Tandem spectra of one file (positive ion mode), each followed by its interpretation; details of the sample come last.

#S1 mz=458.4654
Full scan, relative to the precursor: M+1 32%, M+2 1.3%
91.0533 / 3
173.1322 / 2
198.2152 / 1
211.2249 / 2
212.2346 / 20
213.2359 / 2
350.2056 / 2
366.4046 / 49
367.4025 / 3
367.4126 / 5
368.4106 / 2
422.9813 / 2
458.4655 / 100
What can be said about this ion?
Best ion formula, uncertain: C32H60N+. A better scan would help confirm this. Retention 23.8 min. CE 15.
Chance of each structure for C32H60N [M]+: benzyl-didodecyl-methylazanium, CCCCCCCCCCCC[N+](C)(CCCCCCCCCCCC)Cc1ccccc1 (0.24); benzyl-dimethyl-tricosylazanium, CCCCCCCCCCCCCCCCCCCCCCC[N+](C)(C)Cc1ccccc1 (0.12); none of these (0.64)
Peak assignments: 458.4655: C32H60N+ precursor; 366.4046: C25H52N+ (loss of C7H8); 212.2346: C14H30N+; 91.0533: C7H7+

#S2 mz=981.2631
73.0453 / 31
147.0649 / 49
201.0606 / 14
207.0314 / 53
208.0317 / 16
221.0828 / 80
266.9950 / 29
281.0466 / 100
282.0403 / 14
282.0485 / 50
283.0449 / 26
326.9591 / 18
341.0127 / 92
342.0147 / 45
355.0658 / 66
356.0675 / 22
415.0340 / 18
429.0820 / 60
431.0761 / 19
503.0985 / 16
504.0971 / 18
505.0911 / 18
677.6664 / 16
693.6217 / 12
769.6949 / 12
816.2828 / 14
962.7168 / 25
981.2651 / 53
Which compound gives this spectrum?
Likely siloxane background ion. A better scan would help confirm this. Retention 23.6 min. CE 15.

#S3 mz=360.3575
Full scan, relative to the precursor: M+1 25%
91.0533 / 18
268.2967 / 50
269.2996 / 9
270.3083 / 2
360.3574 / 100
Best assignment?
Ranked ion formulas (unconfirmed): C25H46N+ 0.25. Retention 23.7 min. CE 15.

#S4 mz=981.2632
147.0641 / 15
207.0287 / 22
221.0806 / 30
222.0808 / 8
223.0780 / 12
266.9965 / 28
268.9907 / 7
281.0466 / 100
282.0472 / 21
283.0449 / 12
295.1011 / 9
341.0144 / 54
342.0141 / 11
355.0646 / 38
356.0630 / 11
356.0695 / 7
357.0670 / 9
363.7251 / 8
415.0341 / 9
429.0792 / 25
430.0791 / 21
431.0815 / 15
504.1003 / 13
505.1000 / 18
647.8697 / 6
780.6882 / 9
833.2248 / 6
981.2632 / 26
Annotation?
Likely siloxane background ion. A better scan would help confirm this. Retention 24.5 min. CE 15.

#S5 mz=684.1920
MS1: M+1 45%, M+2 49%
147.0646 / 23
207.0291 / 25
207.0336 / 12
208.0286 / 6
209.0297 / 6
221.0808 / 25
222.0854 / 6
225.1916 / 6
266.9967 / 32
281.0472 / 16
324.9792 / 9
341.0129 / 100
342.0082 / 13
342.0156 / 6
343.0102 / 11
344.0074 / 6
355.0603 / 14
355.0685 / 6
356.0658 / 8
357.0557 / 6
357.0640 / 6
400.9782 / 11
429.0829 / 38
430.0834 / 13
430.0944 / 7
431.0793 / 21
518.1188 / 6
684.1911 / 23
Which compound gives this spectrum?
Likely siloxane background ion. Retention 24.4 min. CE 15.

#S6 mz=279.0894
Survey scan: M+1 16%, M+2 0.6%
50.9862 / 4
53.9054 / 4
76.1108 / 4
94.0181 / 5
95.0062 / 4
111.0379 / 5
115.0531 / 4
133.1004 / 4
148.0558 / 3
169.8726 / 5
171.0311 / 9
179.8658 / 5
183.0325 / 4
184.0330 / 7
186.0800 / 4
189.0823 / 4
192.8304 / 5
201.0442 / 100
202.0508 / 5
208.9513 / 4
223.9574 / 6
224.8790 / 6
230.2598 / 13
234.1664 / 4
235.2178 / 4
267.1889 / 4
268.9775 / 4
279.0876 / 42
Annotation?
[M+H]+ of C18H15OP; best candidate, uncertain: Triphenylphosphine oxide, O=P(c1ccccc1)(c1ccccc1)c1ccccc1. A better scan would help confirm this. Retention 23.8 min. CE 15.
Chance of each structure for C18H15OP [M+H]+: Triphenylphosphine oxide, O=P(c1ccccc1)(c1ccccc1)c1ccccc1 (0.70); none of these (0.30)
Peak assignments: 201.0442: C12H10OP+ (loss of C6H6)

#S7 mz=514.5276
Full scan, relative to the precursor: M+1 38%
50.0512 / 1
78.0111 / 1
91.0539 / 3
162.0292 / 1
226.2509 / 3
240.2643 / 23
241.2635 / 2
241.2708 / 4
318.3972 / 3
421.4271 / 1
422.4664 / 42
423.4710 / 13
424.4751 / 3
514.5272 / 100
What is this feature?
Ion C36H68N+, likely [M]+ of C36H68N; structure open. A better scan would help confirm this. Retention 24.3 min. CE 15.
Chance of each structure for C36H68N [M]+: benzyl-methyl-di(tetradecyl)azanium, CCCCCCCCCCCCCC[N+](C)(CCCCCCCCCCCCCC)Cc1ccccc1 (0.30); CCCCCCCCCCCCCCC[N+](C)(CCCCCCCCCCCCC)Cc1ccccc1 (in silico) (0.04); none of these (0.66)
Peak assignments: 514.5272: C36H68N+ precursor; 422.4664: C29H60N+ (loss of C7H8); 226.2509: C15H32N+; 91.0539: C7H7+

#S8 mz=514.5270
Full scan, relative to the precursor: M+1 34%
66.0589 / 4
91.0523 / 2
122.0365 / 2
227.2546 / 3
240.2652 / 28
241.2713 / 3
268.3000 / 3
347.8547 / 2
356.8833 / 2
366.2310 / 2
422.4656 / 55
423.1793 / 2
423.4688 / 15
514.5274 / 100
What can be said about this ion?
Ion C36H68N+, likely [M]+ of C36H68N; structure open. Class: Benzene and substituted derivatives. A better scan would help confirm this. Retention 24.0 min. CE 15.
Chance of each structure for C36H68N [M]+: benzyl-methyl-di(tetradecyl)azanium, CCCCCCCCCCCCCC[N+](C)(CCCCCCCCCCCCCC)Cc1ccccc1 (0.30); CCCCCCCCCCCCCCC[N+](C)(CCCCCCCCCCCCC)Cc1ccccc1 (in silico) (0.04); none of these (0.66)
Peak assignments: 514.5274: C36H68N+ precursor; 422.4656: C29H60N+ (loss of C7H8); 268.3000: C18H38N+; 240.2652: C16H34N+; 91.0523: C7H7+

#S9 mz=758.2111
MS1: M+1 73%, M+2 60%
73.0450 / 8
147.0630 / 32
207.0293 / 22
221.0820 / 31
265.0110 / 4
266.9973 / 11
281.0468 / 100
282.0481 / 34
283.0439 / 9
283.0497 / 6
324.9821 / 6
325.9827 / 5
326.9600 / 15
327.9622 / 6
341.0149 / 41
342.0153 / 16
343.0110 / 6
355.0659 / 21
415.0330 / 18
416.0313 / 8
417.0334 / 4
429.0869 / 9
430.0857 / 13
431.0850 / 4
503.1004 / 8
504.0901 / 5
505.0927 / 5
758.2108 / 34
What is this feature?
Likely siloxane background ion. Retention 23.7 min. CE 15.

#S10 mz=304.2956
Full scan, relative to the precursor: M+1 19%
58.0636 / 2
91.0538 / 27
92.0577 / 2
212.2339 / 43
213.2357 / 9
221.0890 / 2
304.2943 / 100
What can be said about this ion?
Ranked ion formulas (unconfirmed): C16H38N3O2+ 0.33; C21H38N+ 0.27. Retention 24.2 min. CE 15.

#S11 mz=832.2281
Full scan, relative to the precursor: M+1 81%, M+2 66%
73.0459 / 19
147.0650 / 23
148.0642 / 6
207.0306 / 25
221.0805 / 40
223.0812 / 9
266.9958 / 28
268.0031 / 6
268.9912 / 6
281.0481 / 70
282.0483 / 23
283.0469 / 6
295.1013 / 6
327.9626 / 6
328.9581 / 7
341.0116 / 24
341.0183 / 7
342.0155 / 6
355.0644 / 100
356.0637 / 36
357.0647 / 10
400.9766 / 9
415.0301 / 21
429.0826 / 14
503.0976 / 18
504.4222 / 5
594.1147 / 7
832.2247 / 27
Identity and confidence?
Likely siloxane background ion. Retention 24.2 min. CE 15.

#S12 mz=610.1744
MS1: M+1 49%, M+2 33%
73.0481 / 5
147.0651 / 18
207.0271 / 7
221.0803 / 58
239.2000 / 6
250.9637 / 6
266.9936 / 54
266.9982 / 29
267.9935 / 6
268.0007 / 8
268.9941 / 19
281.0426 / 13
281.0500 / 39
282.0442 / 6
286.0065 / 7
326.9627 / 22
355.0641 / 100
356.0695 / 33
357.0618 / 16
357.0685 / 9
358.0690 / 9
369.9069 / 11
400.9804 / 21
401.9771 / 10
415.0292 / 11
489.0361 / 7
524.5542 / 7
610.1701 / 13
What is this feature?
Likely siloxane background ion. A better scan would help confirm this. Retention 23.7 min. CE 15.

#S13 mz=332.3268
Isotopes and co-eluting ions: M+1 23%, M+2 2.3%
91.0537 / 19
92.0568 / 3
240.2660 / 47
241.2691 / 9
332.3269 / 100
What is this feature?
[M]+ of C23H42N; probably Benzyl-dimethyl-tetradecylammonium, CCCCCCCCCCCCCC[N+](C)(C)Cc1ccccc1 or a near isomer. A better scan would help confirm this. Retention 23.7 min. CE 15.
Chance of each structure for C23H42N [M]+: Benzyl-dimethyl-tetradecylammonium, CCCCCCCCCCCCCC[N+](C)(C)Cc1ccccc1 (0.90); none of these (0.10)
Peak assignments: 332.3269: C23H42N+ precursor; 240.2660: C16H34N+ (loss of C7H8); 91.0537: C7H7+

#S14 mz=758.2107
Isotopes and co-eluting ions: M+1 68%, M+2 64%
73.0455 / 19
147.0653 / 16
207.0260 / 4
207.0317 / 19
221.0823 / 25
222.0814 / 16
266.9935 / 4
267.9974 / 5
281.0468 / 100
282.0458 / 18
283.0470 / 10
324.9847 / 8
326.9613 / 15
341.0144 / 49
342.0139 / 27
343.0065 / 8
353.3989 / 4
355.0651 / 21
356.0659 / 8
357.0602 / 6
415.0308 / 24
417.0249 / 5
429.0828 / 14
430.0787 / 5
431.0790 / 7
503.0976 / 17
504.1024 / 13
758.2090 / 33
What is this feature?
Likely siloxane background ion. Retention 24.1 min. CE 15.

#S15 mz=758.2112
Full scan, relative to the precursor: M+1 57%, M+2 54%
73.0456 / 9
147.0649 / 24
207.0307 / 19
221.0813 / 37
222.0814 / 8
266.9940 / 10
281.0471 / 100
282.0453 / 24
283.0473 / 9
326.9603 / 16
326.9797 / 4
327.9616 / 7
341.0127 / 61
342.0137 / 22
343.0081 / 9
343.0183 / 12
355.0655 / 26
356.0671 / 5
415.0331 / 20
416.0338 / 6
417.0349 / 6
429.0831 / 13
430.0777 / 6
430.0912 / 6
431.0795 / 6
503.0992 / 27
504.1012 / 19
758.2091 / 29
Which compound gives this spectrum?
Likely siloxane background ion. Retention 24.4 min. CE 15.

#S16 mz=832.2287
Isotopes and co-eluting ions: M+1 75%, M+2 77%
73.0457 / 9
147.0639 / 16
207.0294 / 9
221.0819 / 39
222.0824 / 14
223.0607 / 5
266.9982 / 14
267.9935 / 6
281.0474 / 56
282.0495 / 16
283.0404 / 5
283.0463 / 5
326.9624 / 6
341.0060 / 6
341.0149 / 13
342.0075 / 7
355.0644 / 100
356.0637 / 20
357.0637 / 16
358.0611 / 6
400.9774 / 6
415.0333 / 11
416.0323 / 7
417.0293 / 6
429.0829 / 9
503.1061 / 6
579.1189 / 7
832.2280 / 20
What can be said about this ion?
Likely siloxane background ion. Retention 23.7 min. CE 15.

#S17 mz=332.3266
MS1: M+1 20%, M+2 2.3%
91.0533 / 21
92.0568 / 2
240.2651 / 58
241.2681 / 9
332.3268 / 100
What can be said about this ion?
[M]+ of C23H42N; probably Benzyl-dimethyl-tetradecylammonium, CCCCCCCCCCCCCC[N+](C)(C)Cc1ccccc1 or a near isomer. Class: Benzene and substituted derivatives. A better scan would help confirm this. Retention 24.0 min. CE 15.
Chance of each structure for C23H42N [M]+: Benzyl-dimethyl-tetradecylammonium, CCCCCCCCCCCCCC[N+](C)(C)Cc1ccccc1 (0.90); none of these (0.10)
Peak assignments: 332.3268: C23H42N+ precursor; 240.2651: C16H34N+ (loss of C7H8); 91.0533: C7H7+

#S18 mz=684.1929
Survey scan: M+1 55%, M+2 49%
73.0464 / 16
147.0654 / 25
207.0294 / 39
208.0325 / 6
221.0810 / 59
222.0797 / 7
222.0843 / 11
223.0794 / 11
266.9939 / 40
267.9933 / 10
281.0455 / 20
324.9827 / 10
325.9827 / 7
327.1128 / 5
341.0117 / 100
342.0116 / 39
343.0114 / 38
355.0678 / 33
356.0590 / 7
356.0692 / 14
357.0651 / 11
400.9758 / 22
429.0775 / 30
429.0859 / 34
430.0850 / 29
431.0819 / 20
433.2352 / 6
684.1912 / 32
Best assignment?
Likely siloxane background ion. Retention 23.9 min. CE 15.

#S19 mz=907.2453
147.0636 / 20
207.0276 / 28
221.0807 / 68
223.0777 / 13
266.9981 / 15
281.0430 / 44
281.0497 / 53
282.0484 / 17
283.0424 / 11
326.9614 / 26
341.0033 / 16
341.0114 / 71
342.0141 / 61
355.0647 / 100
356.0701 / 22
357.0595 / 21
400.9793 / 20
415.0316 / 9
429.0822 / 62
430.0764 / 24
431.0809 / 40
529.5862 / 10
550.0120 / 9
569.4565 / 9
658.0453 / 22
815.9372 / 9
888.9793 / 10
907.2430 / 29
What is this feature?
Likely siloxane background ion. A better scan would help confirm this. Retention 23.8 min. CE 15.

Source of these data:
Acquired on: Waters SYNAPT G2-S
